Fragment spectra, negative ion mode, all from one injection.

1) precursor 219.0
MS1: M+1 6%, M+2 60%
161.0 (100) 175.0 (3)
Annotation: [M-H]- of C8H6Cl2O3; best candidate, uncertain: 2,4-Dichlorophenoxyacetic acid, O=C(O)COc1ccc(Cl)cc1Cl. A better scan would help confirm this. Estimated probability 0.52. Eluted at 35.6 min. Collision energy 35.
Possible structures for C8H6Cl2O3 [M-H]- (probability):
  2,4-Dichlorophenoxyacetic acid, O=C(O)COc1ccc(Cl)cc1Cl (52%)
  something else (48%)

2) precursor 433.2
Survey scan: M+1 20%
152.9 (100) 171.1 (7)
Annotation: Ion formula probably C21H38O7P-. A better scan would help confirm this. Eluted at 35.6 min. Collision energy 35.

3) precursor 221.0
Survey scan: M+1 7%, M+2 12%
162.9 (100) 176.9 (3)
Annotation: The ion is C8H5Cl2O3-. The selected precursor is its M+2 isotope peak. Eluted at 35.6 min. Collision energy 35.

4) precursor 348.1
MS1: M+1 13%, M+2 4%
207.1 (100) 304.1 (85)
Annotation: Tentatively Ampicillin, CC1(C)SC2C(NC(=O)C(N)c3ccccc3)C(=O)N2C1C(=O)O or a related isomer (C16H19N3O4S, [M-H]-). A better scan would help confirm this. Estimated probability 0.56. Eluted at 35.6 min. Collision energy 35.
Possible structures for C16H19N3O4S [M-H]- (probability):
  Ampicillin, CC1(C)SC2C(NC(=O)C(N)c3ccccc3)C(=O)N2C1C(=O)O (56%)
  CC1(C)SC2CN(NC(=O)Cc3ccccc3)C(=O)N2C1C(=O)O (3%)
  CC1(C(=O)O)CSC2C(NC(=O)C(N)c3ccccc3)C(=O)N2C1 (3%)
  something else (38%)

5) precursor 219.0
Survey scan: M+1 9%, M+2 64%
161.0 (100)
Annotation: The ion is C8H5Cl2O3-. A better scan would help confirm this. Eluted at 35.6 min. Collision energy 35.

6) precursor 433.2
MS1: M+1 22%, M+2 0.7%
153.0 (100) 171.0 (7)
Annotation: A weak lead: LPA 18:2, C21H39O7P, [M-H]-. A better scan would help confirm this. Estimated probability 0.67. Eluted at 35.6 min. Collision energy 35.

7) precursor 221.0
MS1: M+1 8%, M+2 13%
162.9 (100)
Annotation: The ion is C8H5Cl2O3-. The selected precursor is its M+2 isotope peak. Eluted at 35.6 min. Collision energy 35.

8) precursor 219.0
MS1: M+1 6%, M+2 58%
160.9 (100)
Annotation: The ion is C8H5Cl2O3-. A better scan would help confirm this. Eluted at 35.6 min. Collision energy 35.

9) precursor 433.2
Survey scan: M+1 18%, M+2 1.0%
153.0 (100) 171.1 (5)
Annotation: A weak lead: LPA 18:2, C21H39O7P, [M-H]-. A better scan would help confirm this. Estimated probability 0.67. Eluted at 35.6 min. Collision energy 35.

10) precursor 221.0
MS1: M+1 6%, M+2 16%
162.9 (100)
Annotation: The ion is C8H5Cl2O3-. The selected precursor is its M+2 isotope peak. Eluted at 35.6 min. Collision energy 35.

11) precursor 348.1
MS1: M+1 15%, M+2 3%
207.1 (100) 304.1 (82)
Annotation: Tentatively Ampicillin, CC1(C)SC2C(NC(=O)C(N)c3ccccc3)C(=O)N2C1C(=O)O or a related isomer (C16H19N3O4S, [M-H]-). A better scan would help confirm this. Estimated probability 0.56. Eluted at 35.7 min. Collision energy 35.
Possible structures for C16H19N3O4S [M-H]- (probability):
  Ampicillin, CC1(C)SC2C(NC(=O)C(N)c3ccccc3)C(=O)N2C1C(=O)O (56%)
  CC1(C)SC2CN(NC(=O)Cc3ccccc3)C(=O)N2C1C(=O)O (3%)
  CC1(C(=O)O)CSC2C(NC(=O)C(N)c3ccccc3)C(=O)N2C1 (3%)
  something else (38%)

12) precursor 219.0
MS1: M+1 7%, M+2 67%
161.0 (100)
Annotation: Ion formula probably C8H5Cl2O3-. Eluted at 35.7 min. Collision energy 35.

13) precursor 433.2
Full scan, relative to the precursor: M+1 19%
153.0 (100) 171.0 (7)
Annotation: Ion formula probably C21H38O7P-. A better scan would help confirm this. Eluted at 35.7 min. Collision energy 35.

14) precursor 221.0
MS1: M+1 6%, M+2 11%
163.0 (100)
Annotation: [M-H]- of C8H6Cl2O3; best candidate, uncertain: 2,4-Dichlorophenoxyacetic acid, O=C(O)COc1ccc(Cl)cc1Cl. The selected precursor is its M+2 isotope peak. Estimated probability 0.66. Eluted at 35.7 min. Collision energy 35.

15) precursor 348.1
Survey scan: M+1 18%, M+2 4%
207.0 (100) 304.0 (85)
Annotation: Tentatively Ampicillin, CC1(C)SC2C(NC(=O)C(N)c3ccccc3)C(=O)N2C1C(=O)O or a related isomer (C16H19N3O4S, [M-H]-). A better scan would help confirm this. Estimated probability 0.56. Eluted at 35.7 min. Collision energy 35.
Possible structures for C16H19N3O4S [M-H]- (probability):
  Ampicillin, CC1(C)SC2C(NC(=O)C(N)c3ccccc3)C(=O)N2C1C(=O)O (56%)
  CC1(C)SC2CN(NC(=O)Cc3ccccc3)C(=O)N2C1C(=O)O (3%)
  CC1(C(=O)O)CSC2C(NC(=O)C(N)c3ccccc3)C(=O)N2C1 (3%)
  something else (38%)

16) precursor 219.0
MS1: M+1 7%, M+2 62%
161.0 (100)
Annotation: Ion formula probably C8H5Cl2O3-. Eluted at 35.7 min. Collision energy 35.

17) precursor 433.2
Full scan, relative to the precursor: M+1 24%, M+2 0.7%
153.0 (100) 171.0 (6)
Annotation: Ion formula probably C21H38O7P-. A better scan would help confirm this. Eluted at 35.7 min. Collision energy 35.

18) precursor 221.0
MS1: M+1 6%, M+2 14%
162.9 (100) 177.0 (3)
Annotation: Ion formula probably C8H5Cl2O3-. The selected precursor is its M+2 isotope peak. Eluted at 35.7 min. Collision energy 35.

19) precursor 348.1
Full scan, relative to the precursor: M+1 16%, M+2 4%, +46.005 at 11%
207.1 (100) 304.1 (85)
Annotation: Tentatively Ampicillin, CC1(C)SC2C(NC(=O)C(N)c3ccccc3)C(=O)N2C1C(=O)O or a related isomer (C16H19N3O4S, [M-H]-). A better scan would help confirm this. Estimated probability 0.56. Eluted at 35.7 min. Collision energy 35.
Possible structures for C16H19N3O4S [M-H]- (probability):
  Ampicillin, CC1(C)SC2C(NC(=O)C(N)c3ccccc3)C(=O)N2C1C(=O)O (56%)
  CC1(C)SC2CN(NC(=O)Cc3ccccc3)C(=O)N2C1C(=O)O (6%)
  Penicillin T, CC1(C)SC2C(NC(=O)Cc3ccc(N)cc3)C(=O)N2C1C(=O)O (6%)
  cephradine, CC1=C(C(=O)O)N2C(=O)C(NC(=O)C(N)C3=CCC=CC3)C2SC1 (4%)
  something else (28%)

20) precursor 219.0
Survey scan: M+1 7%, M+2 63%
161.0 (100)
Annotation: Tentatively 2,4-Dichlorophenoxyacetic acid, O=C(O)COc1ccc(Cl)cc1Cl or a related isomer (C8H6Cl2O3, [M-H]-). Likely class: Benzene and substituted derivatives. Estimated probability 0.57. Eluted at 35.7 min. Collision energy 35.
Possible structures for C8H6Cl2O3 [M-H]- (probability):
  2,4-Dichlorophenoxyacetic acid, O=C(O)COc1ccc(Cl)cc1Cl (47%)
  3,4-dichlorophenoxyacetic acid, O=C(O)COc1ccc(Cl)c(Cl)c1 (4%)
  something else (49%)

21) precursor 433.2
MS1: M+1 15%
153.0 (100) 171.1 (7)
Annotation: Ion formula probably C21H38O7P-. A better scan would help confirm this. Eluted at 35.7 min. Collision energy 35.

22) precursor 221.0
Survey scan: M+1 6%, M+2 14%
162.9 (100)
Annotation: The ion is C8H5Cl2O3-. The selected precursor is its M+2 isotope peak. Eluted at 35.7 min. Collision energy 35.

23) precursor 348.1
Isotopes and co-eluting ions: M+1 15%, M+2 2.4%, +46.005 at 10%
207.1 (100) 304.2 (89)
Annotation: Ion formula probably C16H18N3O4S-. A better scan would help confirm this. Eluted at 35.7 min. Collision energy 35.

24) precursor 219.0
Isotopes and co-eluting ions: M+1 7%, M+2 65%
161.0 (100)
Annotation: The ion is C8H5Cl2O3-. A better scan would help confirm this. Eluted at 35.7 min. Collision energy 35.

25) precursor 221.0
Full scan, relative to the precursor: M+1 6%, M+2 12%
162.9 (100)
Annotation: Ion formula probably C8H5Cl2O3-. The selected precursor is its M+2 isotope peak. Eluted at 35.7 min. Collision energy 35.

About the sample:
Listed for the study as a whole: Jatropha curcas, blank sample
Acquired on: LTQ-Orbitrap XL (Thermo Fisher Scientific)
Run details: dev stage: stage 1 (female flower-buds); organism: Jatropha curcas; isolate: KDRI2022_SE15_JC0001
Study: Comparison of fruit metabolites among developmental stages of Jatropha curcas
